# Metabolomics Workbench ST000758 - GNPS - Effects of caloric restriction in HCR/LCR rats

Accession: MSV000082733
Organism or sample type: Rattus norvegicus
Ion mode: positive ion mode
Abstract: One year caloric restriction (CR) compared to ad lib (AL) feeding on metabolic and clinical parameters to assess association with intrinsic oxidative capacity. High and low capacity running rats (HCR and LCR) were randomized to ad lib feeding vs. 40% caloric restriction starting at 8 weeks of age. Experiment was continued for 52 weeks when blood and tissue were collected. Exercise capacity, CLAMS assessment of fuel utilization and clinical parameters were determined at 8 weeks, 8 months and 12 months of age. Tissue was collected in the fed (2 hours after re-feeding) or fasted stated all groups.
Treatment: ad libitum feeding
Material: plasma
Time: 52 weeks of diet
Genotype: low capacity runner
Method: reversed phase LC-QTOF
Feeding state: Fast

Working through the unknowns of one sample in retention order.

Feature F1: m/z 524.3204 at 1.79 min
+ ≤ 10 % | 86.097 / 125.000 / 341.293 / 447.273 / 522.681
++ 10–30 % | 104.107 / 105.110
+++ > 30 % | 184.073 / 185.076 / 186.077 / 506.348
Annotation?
By mass alone: 104.107 C5H14NO+, 86.097 C5H12N+. Formula: undetermined. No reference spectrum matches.

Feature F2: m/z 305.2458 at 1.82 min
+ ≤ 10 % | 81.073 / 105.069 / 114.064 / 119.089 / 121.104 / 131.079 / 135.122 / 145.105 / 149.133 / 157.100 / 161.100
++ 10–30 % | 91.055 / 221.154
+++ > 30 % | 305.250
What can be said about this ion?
Composition C20H33O2+; not identified further.

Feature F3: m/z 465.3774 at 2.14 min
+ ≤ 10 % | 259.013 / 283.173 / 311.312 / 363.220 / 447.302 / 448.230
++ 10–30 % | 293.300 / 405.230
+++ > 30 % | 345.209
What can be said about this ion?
Composition C25H53O7+; not identified further. This ion alone may not settle the call. Much of the strong signal is not assigned to this ion.

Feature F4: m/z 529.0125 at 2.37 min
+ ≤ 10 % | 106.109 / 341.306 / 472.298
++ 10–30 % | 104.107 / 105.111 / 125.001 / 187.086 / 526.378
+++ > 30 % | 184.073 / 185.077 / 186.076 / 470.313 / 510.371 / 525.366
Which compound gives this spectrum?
By mass alone: 104.107 C5H14NO+. Formula: undetermined. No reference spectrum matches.

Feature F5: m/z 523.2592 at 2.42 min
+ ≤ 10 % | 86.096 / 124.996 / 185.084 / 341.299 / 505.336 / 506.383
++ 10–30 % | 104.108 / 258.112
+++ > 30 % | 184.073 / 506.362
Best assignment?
By mass alone: 104.108 C5H14NO+, 86.096 C5H12N+. Formula: undetermined. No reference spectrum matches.

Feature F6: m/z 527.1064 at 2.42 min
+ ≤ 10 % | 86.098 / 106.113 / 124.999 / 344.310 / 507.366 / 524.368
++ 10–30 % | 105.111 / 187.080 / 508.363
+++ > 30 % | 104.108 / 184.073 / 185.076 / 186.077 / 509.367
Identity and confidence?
By mass alone: 104.108 C5H14NO+, 86.098 C5H12N+. Formula: undetermined. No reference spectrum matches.

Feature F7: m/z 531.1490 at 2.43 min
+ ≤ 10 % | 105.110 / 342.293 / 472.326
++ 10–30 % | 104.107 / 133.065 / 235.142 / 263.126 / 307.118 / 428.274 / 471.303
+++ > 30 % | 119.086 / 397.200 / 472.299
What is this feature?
By mass alone: 119.086 C9H11+, 104.107 C5H14NO+. Formula: undetermined. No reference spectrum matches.

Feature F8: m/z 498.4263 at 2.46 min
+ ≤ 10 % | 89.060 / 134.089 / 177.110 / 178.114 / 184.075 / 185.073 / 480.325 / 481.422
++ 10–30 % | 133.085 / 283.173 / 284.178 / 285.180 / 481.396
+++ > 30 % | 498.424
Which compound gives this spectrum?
Best ion formula, uncertain: C26H58NO7+. What was isolated is the M+2 isotope of that ion.

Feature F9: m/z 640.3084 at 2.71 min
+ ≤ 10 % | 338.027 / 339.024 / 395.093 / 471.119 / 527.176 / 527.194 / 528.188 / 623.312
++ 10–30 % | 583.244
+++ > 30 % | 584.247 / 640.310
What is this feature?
Neutral losses: C4H8 to 584.247. Ranked ion formulas (unconfirmed): C35H46NO10+, score 0.13. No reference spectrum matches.

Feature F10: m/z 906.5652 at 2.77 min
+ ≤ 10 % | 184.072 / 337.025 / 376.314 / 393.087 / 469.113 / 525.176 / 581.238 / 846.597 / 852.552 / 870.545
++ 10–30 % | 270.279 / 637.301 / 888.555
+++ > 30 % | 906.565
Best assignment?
Neutral losses: H2O to 888.555, 2 H2O to 870.545. Formula: undetermined. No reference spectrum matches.

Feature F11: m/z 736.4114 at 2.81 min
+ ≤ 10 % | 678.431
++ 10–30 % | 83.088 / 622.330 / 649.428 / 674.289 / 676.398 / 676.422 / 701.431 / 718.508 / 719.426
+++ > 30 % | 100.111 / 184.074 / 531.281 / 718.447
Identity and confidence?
Neutral losses: C2H4O2 to 676.398. By mass alone: 100.111 C6H14N+. Formula: undetermined. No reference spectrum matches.

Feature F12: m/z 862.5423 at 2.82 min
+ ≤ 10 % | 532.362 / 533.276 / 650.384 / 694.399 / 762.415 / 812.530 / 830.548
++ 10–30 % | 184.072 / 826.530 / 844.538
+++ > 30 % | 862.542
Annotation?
Neutral losses: H2O to 844.538, 2 H2O to 826.530. Formula: undetermined. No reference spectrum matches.

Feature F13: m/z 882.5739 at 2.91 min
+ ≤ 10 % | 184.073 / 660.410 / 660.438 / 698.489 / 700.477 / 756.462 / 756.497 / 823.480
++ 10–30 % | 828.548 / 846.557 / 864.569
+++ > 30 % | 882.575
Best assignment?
Neutral losses: H2O to 864.569, 2 H2O to 846.557, 3 H2O to 828.548. Formula: undetermined. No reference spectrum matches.

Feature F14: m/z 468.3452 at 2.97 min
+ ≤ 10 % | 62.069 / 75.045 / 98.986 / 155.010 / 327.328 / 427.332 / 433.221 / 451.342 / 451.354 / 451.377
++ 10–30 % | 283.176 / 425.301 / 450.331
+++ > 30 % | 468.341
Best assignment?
Neutral losses: C2H8NO4P to 327.328. Formula: undetermined. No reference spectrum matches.

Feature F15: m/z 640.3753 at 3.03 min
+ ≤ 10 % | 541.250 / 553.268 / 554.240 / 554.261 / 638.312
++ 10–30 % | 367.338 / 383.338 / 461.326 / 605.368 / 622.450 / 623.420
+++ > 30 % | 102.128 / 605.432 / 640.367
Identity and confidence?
By mass alone: 102.128 C6H16N+. Formula: undetermined. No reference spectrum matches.

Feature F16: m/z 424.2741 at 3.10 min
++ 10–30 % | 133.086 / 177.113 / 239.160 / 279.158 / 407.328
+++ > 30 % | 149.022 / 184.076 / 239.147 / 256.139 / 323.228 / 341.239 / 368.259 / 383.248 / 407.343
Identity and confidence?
By mass alone: 133.086 C6H13O3+. Formula: undetermined. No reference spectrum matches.

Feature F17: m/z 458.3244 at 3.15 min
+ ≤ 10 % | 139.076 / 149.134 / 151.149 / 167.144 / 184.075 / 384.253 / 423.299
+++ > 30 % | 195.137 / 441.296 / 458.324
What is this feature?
Best ion formula, uncertain: C28H44NO4+.

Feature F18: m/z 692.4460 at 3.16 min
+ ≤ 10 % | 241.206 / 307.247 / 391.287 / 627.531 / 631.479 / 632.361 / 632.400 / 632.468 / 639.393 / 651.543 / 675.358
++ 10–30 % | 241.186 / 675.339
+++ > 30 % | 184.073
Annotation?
Probably PS 29:1, C35H66NO10P, as [M+H]+. (p = 0.75).
Peak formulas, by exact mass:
184.073: C5H15NO4P+
307.247: C16H35O5+
391.287: C24H39O4+

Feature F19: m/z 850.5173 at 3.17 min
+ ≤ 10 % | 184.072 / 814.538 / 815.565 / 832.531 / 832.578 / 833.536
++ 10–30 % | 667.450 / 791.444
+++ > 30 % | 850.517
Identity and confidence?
Likely formula C44H78NO11P ([M+Na]+, ion C44H78NNaO11P+). (p = 0.96).
Possible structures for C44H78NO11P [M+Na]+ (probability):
CCCCCC=CCC1C(=CC2OC2CCCC(=O)OC(COC(=O)CCCCCCCCCCCCCCC)COP(=O)([O-])OCC[N+](C)(C)C)C(=O)CC1O: 0.25
CCCCCC=CCC=CCCCCCCCC(=O)OCC(COP(=O)([O-])OCC[N+](C)(C)C)OC(=O)CC=CCC1C(O)CC(O)C1C=CC(O)CCCCC: 0.07
CCCCCC=CCC=CCCCCCCCC(=O)OC(COC(=O)CC=CCC1C(O)CC(O)C1C=CC(O)CCCCC)COP(=O)([O-])OCC[N+](C)(C)C: 0.06
none of these: 0.62
Peak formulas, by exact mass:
791.444: C41H69NaO11P+ loss of C3H9N
850.517: precursor

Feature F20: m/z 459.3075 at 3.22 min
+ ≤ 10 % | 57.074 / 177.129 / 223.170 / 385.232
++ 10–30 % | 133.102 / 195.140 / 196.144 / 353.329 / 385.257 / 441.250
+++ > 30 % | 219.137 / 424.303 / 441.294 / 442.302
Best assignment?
Composition C28H43O5+; not identified further. This ion alone may not settle the call.

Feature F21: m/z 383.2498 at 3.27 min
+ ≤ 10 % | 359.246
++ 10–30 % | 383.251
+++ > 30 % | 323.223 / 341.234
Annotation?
Ranked ion formulas (unconfirmed): C20H35N2O5+, score 0.09. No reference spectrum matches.

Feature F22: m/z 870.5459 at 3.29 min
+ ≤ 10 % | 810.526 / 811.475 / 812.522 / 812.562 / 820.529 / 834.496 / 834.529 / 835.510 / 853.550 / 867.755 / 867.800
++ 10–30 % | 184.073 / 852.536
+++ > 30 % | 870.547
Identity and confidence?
Neutral losses: H2O to 852.536, 2 H2O to 834.529, C3H9N to 811.475. Formula: undetermined. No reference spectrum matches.

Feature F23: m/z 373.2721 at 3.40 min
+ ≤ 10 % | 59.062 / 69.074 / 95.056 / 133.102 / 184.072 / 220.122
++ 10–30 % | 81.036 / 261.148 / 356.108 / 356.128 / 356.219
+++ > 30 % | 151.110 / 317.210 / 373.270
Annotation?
Neutral losses: C4H8 to 317.210. By mass alone: 133.102 C10H13+. Formula: undetermined. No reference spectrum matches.

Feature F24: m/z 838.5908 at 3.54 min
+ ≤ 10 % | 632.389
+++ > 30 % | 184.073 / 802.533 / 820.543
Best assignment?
Best ion formula, uncertain: C47H85NO9P+.

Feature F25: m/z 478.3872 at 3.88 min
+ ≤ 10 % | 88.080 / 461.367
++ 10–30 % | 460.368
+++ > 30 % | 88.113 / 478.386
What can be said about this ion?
Best ion formula, uncertain: C29H52NO4+. (p = 0.85).
Peak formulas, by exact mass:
88.113: C5H14N+
478.386: precursor

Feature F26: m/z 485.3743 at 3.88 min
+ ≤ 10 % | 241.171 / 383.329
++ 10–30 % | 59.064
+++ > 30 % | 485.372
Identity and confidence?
Best ion formula, uncertain: C30H49N2O3+. This ion alone may not settle the call.

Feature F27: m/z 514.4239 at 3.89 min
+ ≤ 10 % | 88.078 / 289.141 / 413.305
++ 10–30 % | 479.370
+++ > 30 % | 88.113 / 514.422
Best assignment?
By mass alone: 88.113 C5H14N+. Ranked ion formulas (unconfirmed): C33H56NO3+, score 0.50. The first would be C33H55NO3 as [M+H]+. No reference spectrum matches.

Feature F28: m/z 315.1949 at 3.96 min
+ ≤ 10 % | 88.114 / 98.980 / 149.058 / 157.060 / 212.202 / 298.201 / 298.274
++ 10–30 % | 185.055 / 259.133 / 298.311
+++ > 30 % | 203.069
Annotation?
Best ion formula, uncertain: C20H27O3+. A better scan would help confirm this. (p = 0.74).
Peak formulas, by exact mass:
203.069: C12H11O3+
259.133: C16H19O3+ loss of C4H8

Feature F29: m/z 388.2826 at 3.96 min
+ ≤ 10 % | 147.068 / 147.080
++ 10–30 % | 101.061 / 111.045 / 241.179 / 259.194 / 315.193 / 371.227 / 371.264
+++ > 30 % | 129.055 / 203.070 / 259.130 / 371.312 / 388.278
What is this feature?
Best ion formula, uncertain: C24H38NO3+. (p = 0.76).
Peak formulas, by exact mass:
129.055: C6H9O3+
147.080: C10H11O+
203.070: C12H11O3+
241.179: C14H25O3+
259.194: C17H25NO+•
315.193: C20H27O3+ loss of C4H11N
